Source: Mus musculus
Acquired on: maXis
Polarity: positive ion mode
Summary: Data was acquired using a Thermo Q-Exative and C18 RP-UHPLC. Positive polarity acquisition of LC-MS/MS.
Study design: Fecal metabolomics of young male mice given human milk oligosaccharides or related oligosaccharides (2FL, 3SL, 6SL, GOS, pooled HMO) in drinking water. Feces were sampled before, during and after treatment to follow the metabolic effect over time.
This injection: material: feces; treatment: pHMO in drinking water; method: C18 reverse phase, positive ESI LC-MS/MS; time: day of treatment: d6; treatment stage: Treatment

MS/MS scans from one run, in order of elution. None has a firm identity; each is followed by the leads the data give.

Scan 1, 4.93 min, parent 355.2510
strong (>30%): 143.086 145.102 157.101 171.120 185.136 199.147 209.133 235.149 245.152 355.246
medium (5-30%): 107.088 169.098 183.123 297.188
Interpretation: Candidate ion formulas, none certain: C19H36N2O2P+, score 0.19. Small ions: 145.102 C11H13+, 143.086 C11H11+.

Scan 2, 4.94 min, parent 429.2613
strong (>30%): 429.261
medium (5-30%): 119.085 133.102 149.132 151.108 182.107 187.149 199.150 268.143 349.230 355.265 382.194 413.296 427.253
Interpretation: Small ions: 151.108 C5H15N2O3+, 133.102 C10H13+.

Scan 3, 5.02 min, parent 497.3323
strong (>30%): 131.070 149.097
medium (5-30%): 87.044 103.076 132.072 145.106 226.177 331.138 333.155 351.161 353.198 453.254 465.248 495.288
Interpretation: Tentative composition C24H49O10+. Another ion of the same compound would help confirm this. Some main peaks are unassigned, so the spectrum may be mixed.

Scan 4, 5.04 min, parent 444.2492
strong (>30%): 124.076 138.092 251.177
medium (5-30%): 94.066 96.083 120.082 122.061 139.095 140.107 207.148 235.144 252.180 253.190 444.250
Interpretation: Small ions: 138.092 C8H12NO+, 122.061 C7H8NO+, 120.082 C8H10N+, 94.066 C6H8N+.

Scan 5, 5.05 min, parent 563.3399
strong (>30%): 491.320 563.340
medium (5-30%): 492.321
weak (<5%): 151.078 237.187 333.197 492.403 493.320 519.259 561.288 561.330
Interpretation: Tentative composition C27H48N4NaO7+. A better scan would help confirm this. Confidence 0.73.
Peak assignments: m/z 237.187 C15H25O2+ | m/z 491.320 C24H44N4NaO5+ | m/z 563.340 C27H48N4NaO7+ (precursor)

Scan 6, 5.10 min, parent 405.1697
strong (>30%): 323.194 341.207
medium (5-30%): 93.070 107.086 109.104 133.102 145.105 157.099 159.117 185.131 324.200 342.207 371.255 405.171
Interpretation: Small ions: 133.102 C10H13+, 107.086 C8H11+, 93.070 C7H9+.

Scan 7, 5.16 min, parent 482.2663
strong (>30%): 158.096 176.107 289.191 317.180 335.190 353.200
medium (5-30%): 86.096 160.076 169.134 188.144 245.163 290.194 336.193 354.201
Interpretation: Candidate ion formulas, none certain: C27H36N3O5+, score 0.11. Small ions: 86.096 C5H12N+.

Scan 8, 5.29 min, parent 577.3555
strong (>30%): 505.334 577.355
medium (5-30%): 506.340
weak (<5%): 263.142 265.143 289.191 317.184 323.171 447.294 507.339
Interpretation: Tentative composition C40H46N2Na+. Another ion of the same compound would help confirm this.

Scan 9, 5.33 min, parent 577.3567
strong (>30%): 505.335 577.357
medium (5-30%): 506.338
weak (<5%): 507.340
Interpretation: Tentative composition C40H46N2Na+. Another ion of the same compound would help confirm this.

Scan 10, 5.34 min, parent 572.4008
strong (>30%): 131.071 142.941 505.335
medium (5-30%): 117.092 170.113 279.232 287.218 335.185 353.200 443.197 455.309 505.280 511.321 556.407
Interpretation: Small ions: 117.092 C6H13O2+.

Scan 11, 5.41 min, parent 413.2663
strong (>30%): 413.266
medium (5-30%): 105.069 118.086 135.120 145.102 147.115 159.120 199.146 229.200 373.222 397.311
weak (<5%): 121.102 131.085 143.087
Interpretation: Tentative composition C24H38NaO4+.

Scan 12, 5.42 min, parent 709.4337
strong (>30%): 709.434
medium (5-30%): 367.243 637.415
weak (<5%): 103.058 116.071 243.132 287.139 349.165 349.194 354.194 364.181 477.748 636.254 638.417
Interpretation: Small ions: 116.071 C5H10NO2+.

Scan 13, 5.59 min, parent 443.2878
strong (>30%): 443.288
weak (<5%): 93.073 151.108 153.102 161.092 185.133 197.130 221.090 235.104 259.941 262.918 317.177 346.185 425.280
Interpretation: Tentative composition C24H40N2NaO4+. A better scan would help confirm this.

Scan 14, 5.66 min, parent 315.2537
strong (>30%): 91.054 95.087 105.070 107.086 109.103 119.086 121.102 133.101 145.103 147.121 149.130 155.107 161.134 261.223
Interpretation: C18H35O4+; most likely C18H34O4 as [M+H]+. No structure assigned. Confidence 0.85.
Possible structures for C18H34O4 [M+H]+ (probability): 0.11 18-hydroxy-(9,10)-epoxy-octadecanoate, O=C(O)CCCCCCCC1OC1CCCCCCCCO | 0.89 other
Peak assignments: m/z 91.054 C7H7+ | m/z 105.070 C8H9+ | m/z 107.086 C8H11+ | m/z 109.103 C8H13+ | m/z 119.086 C9H11+ | m/z 121.102 C9H13+ | m/z 133.101 C10H13+ | m/z 145.103 C11H13+ | m/z 155.107 C9H15O2+ | m/z 161.134 C12H17+ | m/z 261.223 C18H29O+

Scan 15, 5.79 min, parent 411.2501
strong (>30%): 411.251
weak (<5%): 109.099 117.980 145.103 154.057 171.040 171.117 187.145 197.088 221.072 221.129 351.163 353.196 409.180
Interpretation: Composition C24H36NaO4+; not identified further. A better scan would help confirm this.

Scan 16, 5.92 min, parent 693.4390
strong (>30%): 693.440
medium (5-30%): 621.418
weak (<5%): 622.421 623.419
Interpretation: Tentative composition C33H66NaO13+. Another ion of the same compound would help confirm this. Confidence 0.72.

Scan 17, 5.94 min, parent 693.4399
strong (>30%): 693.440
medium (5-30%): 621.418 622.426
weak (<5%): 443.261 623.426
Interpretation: Tentative composition C33H66NaO13+. Another ion of the same compound would help confirm this. Confidence 0.74.
Peak assignments: m/z 443.261 C21H40NaO8+ | m/z 693.440 C33H66NaO13+ (precursor)

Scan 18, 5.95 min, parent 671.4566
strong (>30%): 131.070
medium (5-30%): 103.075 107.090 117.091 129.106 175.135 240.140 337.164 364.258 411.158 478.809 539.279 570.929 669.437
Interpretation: Tentative composition C33H67O13+. A better scan would help confirm this. Confidence 0.75.
Possible structures for C33H66O13 [M+H]+ (probability): 0.25 CC(O)COC(C)COC(C)COC(C)COC(C)COC(C)COC(C)COC(C)COC(C)COC(C)COCCC(=O)O | 0.75 other
Peak assignments: m/z 103.075 C5H11O2+ | m/z 117.091 C6H13O2+ | m/z 131.070 C6H11O3+ | m/z 175.135 C9H19O3+ | m/z 337.164 C18H25O6+

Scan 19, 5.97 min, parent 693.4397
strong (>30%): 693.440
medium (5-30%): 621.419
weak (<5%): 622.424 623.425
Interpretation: Tentative composition C33H66NaO13+. Another ion of the same compound would help confirm this. Confidence 0.77.

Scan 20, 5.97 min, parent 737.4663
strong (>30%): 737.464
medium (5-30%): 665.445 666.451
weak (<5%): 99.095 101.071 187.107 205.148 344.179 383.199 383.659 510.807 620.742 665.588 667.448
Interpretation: Small ions: 101.071 C4H9N2O+.

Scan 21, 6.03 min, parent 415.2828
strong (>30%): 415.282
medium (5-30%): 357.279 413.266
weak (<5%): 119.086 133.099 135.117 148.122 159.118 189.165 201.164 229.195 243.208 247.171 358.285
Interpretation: Composition C24H40NaO4+; not identified further. Class: Steroids and steroid derivatives. Confidence 1.00.
Peak assignments: m/z 119.086 C9H11+ | m/z 135.117 C10H15+ | m/z 159.118 C12H15+ | m/z 189.165 C14H21+ | m/z 201.164 C15H21+ | m/z 247.171 C16H23O2+ | m/z 415.282 C24H40NaO4+ (precursor)

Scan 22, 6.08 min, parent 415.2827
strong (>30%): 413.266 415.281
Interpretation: Composition C24H40NaO4+; not identified further.

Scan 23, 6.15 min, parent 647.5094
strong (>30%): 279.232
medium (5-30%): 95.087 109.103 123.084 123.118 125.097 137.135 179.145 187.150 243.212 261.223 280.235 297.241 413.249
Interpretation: Tentative composition C36H71O9+. Confidence 0.52.
Possible structures for C36H70O9 [M+H]+ (probability): 0.34 O=C(O)CCCCCCCC(O)C(O)CCCCCCCCOC(=O)CCCCCCCC(O)C(O)CCCCCCCCO | 0.66 other
Peak assignments: m/z 95.087 C7H11+ | m/z 109.103 C8H13+ | m/z 123.118 C9H15+ | m/z 125.097 C8H13O+ | m/z 243.212 C18H27+ | m/z 261.223 C18H29O+ | m/z 279.232 C18H31O2+

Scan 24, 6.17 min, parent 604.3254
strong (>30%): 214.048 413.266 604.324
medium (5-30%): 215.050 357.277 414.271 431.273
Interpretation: Tentative composition C34H47NNaO7+. Confidence 0.64.
Possible structures for C34H47NO7 [M+Na]+ (probability): 0.23 CC(CCC(=O)O)C1CCC2C3C(O)CC4CC(OC(=O)CC5C(=O)Nc6ccccc65)CCC4(C)C3CC(O)C12C (in silico) | 0.77 other
Peak assignments: m/z 214.048 C10H9NNaO3+ | m/z 604.324 C34H47NNaO7+ (precursor)

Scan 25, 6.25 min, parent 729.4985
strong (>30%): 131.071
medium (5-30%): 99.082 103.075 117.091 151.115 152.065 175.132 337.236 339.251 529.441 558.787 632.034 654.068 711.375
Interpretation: Tentative composition C36H73O14+. Confidence 0.54.
Peak assignments: m/z 103.075 C5H11O2+ | m/z 117.091 C6H13O2+ | m/z 131.071 C6H11O3+ | m/z 175.132 C9H19O3+ | m/z 337.236 C20H33O4+ | m/z 339.251 C20H35O4+

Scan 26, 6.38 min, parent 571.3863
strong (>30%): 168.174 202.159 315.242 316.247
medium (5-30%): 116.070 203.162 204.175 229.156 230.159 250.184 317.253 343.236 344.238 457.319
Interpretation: Small ions: 168.174 C11H22N+, 116.070 C5H10NO2+.

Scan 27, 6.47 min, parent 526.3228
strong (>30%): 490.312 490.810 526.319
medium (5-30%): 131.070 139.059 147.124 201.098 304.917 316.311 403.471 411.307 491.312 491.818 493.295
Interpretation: Small ions: 147.124 C5H15N4O+.

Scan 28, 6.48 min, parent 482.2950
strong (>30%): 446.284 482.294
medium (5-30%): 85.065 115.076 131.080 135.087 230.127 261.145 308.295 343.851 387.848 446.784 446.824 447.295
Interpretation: No confident match or formula.

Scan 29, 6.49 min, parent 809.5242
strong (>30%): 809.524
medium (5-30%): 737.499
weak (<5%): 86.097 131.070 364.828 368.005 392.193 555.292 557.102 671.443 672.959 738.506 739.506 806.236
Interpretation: Small ions: 86.097 C5H12N+.
